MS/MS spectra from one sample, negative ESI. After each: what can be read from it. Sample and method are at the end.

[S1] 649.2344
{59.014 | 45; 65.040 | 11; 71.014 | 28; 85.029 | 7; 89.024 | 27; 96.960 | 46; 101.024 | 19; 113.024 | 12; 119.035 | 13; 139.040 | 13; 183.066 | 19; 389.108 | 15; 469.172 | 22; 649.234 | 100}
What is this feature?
Neutral losses: C6H12O6 to 469.172. Low-mass fragments fit 139.040 C7H7O3-, 119.035 C4H7O4-, 113.024 C5H5O3-, 101.024 C4H5O3-, 89.024 C3H5O3-, 85.029 C4H5O2-, 71.014 C3H3O2-, 65.040 C5H5-, 59.014 C2H3O2-. Often a marker: 113.024 (hexuronic acid or hexose fragment), 89.024 (lactate); isomers are possible. Collision energy 27.5.

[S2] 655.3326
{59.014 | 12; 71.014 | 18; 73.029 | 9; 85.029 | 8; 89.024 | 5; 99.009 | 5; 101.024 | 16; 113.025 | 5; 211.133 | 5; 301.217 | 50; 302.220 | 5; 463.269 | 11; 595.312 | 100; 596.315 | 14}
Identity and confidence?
Best ion formula, uncertain: C33H51O13-. Collision energy 27.5.

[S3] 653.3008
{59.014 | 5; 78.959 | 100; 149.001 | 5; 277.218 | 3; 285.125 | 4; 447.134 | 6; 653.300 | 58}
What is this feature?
Best ion formula, uncertain: C33H51O9P2-. Collision energy 27.5.
Peak assignments: 653.300: C33H51O9P2- (precursor); 149.001: C4H6O4P-; 78.959: O3P-; 59.014: C2H3O2-

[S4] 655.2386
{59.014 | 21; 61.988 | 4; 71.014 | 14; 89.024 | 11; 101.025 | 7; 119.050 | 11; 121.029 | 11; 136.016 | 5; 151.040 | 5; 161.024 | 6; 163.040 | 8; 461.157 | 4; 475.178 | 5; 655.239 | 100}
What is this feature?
Low-mass fragments fit 121.029 C7H5O2-, 119.050 C8H7O-, 101.025 C4H5O3-, 89.024 C3H5O3-, 71.014 C3H3O2-, 59.014 C2H3O2-. Often a marker: 89.024 (lactate); isomers are possible. Collision energy 27.5.

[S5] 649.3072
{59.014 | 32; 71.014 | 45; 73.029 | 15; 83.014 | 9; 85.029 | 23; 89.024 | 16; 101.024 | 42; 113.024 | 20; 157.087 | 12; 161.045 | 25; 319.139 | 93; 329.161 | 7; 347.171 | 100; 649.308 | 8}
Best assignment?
Best ion formula, uncertain: C30H49O15-. Collision energy 27.5.
Peak assignments: 649.308: C30H49O15- (precursor); 329.161: C16H25O7-; 161.045: C6H9O5-; 157.087: C8H13O3-; 113.024: C5H5O3-; 101.024: C4H5O3-; 89.024: C3H5O3-; 85.029: C4H5O2-; 83.014: C4H3O2-; 73.029: C3H5O2-; 71.014: C3H3O2-; 59.014: C2H3O2-

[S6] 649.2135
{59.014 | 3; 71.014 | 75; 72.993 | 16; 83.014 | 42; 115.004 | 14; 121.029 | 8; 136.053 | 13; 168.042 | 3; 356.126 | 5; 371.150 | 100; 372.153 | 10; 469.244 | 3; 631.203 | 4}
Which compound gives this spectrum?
Best ion formula, uncertain: C31H37O15-. Collision energy 27.5.
Peak assignments: 136.053: C8H8O2-•; 121.029: C7H5O2-; 115.004: C4H3O4-; 83.014: C4H3O2-; 72.993: C2HO3-; 71.014: C3H3O2-

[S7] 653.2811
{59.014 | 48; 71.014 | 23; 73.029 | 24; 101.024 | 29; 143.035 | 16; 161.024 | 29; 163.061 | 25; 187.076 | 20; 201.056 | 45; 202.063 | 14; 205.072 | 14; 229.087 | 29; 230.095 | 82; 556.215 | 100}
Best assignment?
Low-mass fragments fit 101.024 C4H5O3-, 73.029 C3H5O2-, 71.014 C3H3O2-, 59.014 C2H3O2-. Collision energy 27.5.

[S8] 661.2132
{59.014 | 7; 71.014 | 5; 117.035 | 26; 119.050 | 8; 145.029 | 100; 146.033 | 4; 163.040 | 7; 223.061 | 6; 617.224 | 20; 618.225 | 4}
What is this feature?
C32H37O15-; most likely C32H38O15 as [M-H]-. No structure assigned. Collision energy 27.5.
Peak assignments: 617.224: C31H37O13- (CO2 lost); 223.061: C11H11O5-; 163.040: C9H7O3-; 145.029: C9H5O2-; 119.050: C8H7O-; 117.035: C8H5O-; 71.014: C3H3O2-; 59.014: C2H3O2-

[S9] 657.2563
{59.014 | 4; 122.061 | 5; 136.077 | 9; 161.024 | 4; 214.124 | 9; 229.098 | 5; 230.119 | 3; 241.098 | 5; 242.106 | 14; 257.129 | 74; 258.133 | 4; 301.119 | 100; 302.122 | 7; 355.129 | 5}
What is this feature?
Best ion formula, uncertain: C35H37N4O9-. Collision energy 27.5.

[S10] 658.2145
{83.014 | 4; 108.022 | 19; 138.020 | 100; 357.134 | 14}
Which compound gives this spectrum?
Formula candidates: C32H36NO14- (score 0.70, explains 93%). The first would be C32H37NO14 as [M-H]-. Under C32H36NO14-: fragment formulas: 357.134 C20H21O6-, 138.020 C6H4NO3-. Collision energy 27.5.

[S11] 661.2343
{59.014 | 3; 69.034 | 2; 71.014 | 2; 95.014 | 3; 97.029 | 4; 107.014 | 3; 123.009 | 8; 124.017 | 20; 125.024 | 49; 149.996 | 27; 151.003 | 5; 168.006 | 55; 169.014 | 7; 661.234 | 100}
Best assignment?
Low-mass fragments fit 125.024 C6H5O3-, 97.029 C5H5O2-, 95.014 C5H3O2-, 59.014 C2H3O2-. Collision energy 27.5.

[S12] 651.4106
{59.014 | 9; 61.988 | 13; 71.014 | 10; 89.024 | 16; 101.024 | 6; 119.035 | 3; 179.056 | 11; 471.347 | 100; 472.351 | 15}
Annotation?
Ion formula C36H59O10-; adduct and structure open. Collision energy 27.5.

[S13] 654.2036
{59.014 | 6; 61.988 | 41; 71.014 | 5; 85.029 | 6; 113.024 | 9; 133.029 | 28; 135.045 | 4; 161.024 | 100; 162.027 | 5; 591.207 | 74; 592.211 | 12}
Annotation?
Low-mass fragments fit 113.024 C5H5O3-, 85.029 C4H5O2-, 71.014 C3H3O2-, 59.014 C2H3O2-. Collision energy 27.5.

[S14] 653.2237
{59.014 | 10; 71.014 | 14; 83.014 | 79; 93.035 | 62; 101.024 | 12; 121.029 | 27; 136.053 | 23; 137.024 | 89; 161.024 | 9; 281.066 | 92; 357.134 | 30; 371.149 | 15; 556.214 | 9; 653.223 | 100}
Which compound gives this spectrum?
C34H37O13-; most likely C34H38O13 as [M-H]-. No structure assigned. Collision energy 27.5.
Peak assignments: 653.223: C34H37O13- (precursor); 161.024: C9H5O3-; 137.024: C7H5O3-; 136.053: C8H8O2-•; 121.029: C7H5O2-; 101.024: C4H5O3-; 93.035: C6H5O-; 83.014: C4H3O2-; 71.014: C3H3O2-; 59.014: C2H3O2-

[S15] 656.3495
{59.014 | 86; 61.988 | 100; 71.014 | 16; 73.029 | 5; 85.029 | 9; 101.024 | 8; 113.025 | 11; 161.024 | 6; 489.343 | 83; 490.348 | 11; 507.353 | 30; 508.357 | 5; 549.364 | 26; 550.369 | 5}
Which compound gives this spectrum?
Low-mass fragments fit 113.025 C5H5O3-, 101.024 C4H5O3-, 85.029 C4H5O2-, 73.029 C3H5O2-, 71.014 C3H3O2-, 59.014 C2H3O2-. Collision energy 27.5.

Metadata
Species named by the depositors: Forsythia viridissima
Mass spectrometer: Q Exactive
Data set: Reference metabolome of Forsythia viridissima, several tissues, redundant spectra removed
